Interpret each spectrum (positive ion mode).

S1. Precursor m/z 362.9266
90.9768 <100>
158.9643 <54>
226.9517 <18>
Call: Reads as inorganic or metal-containing ion. Confidence 0.80. RT = 12.9 min

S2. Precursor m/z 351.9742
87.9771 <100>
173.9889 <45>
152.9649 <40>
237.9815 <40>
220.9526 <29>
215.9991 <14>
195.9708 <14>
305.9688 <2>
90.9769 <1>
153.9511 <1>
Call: Reads as inorganic or metal-containing ion. Confidence 0.80. RT = 12.9 min

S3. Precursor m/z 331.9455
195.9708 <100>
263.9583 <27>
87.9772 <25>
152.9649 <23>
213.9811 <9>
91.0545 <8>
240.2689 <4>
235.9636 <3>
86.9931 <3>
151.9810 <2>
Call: Reads as inorganic or metal-containing ion. Confidence 0.80. RT = 13.1 min

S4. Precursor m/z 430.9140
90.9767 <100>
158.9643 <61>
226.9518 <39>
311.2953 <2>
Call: Probably not a sample metabolite as such: salt cluster ion, C6H6O12Na7+. Confidence 0.84. RT = 13.1 min

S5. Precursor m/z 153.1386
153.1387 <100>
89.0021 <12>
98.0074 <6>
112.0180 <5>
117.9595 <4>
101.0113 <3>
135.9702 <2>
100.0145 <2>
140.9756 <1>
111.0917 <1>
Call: Losses from the precursor: C3H6 to 111.0917. Fragments with one fitting formula: 111.0917 C6H11N2+. No formula scored well. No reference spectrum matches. RT = 13.1 min

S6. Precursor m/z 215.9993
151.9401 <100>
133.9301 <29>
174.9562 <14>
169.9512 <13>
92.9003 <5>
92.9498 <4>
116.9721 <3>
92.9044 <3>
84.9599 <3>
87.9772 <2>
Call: Reads as inorganic or metal-containing ion. This scan alone may not settle the call. Confidence 0.78. RT = 13.1 min

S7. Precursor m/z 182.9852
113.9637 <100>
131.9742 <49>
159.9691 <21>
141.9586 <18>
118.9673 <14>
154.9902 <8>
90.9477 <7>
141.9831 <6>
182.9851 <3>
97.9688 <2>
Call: Reads as inorganic or metal-containing ion. Confidence 0.80. RT = 13.1 min

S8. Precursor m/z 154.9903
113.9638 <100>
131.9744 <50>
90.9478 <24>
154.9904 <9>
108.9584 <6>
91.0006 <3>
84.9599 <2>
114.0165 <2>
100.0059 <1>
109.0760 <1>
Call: Reads as inorganic or metal-containing ion. Confidence 0.80. RT = 13.1 min

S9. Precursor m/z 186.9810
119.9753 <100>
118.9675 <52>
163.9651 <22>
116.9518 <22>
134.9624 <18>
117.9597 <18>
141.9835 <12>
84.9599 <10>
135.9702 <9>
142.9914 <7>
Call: Reads as inorganic or metal-containing ion. Confidence 0.80. RT = 13.1 min

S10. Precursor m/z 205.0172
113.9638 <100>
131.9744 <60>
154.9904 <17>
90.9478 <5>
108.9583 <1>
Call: Reads as inorganic or metal-containing ion. Confidence 0.80. RT = 13.1 min

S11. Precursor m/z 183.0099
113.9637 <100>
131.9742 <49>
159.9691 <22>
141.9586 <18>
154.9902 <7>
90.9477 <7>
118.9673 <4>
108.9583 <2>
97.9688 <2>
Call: Reads as inorganic or metal-containing ion. Confidence 0.80. RT = 13.1 min

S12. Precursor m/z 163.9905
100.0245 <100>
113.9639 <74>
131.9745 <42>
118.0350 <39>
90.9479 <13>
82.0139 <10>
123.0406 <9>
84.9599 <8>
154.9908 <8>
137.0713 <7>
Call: Probably not a sample metabolite as such: iron adduct ion, FeC5H6N3+. Confidence 0.90. RT = 13.1 min

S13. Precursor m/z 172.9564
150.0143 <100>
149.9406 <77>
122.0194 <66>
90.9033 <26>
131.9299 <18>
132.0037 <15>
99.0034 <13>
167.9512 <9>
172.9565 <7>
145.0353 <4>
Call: Reads as inorganic or metal-containing ion. This scan alone may not settle the call. Confidence 0.78. RT = 13.1 min

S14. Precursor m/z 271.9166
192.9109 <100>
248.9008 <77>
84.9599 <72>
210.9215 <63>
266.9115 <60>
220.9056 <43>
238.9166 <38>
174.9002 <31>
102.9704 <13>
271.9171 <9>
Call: Reads as inorganic or metal-containing ion. Confidence 0.80. RT = 13.2 min

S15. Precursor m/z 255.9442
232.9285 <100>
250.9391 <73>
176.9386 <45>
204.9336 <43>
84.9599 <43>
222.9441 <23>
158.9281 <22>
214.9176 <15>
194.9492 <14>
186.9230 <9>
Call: Reads as inorganic or metal-containing ion. Confidence 0.80. RT = 13.2 min

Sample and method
Source given for the study: environmental samples
Mass spectrometer: Q Exactive
This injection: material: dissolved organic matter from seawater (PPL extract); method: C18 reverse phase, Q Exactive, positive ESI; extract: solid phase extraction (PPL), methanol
Title: Lab ETNP 2017 and 2018
